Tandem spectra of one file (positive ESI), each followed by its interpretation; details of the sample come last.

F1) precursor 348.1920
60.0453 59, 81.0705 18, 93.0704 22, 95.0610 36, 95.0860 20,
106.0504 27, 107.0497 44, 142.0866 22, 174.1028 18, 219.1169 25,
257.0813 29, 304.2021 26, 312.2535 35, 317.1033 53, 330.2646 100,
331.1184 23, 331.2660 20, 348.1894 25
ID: Mass differences fit CO2 to 304.2021. By mass alone: 142.0866 C7H12NO2+, 107.0497 C7H7O+, 106.0504 C3H8NO3+, 95.0860 C7H11+, 95.0610 C5H7N2+, 93.0704 C7H9+, 81.0705 C6H9+. Retention time: 11.2 min.

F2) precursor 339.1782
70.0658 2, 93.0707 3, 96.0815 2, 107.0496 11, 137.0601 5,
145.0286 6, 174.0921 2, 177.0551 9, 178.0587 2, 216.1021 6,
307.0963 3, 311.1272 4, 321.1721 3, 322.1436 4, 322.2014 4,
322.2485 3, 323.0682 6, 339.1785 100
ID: By mass alone: 107.0496 C7H7O+, 96.0815 C6H10N+, 93.0707 C7H9+, 70.0658 C4H8N+. Retention time: 11.2 min.

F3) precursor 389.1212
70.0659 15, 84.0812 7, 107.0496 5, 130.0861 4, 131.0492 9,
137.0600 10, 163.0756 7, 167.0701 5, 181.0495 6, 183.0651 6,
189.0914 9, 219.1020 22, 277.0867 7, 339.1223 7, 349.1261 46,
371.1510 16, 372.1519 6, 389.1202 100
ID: By mass alone: 107.0496 C7H7O+, 84.0812 C5H10N+, 70.0659 C4H8N+. Retention time: 11.3 min.

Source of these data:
Species: Cyrtopodium glutiniferum
Mass spectrometer: Q Exactive Plus
Preparation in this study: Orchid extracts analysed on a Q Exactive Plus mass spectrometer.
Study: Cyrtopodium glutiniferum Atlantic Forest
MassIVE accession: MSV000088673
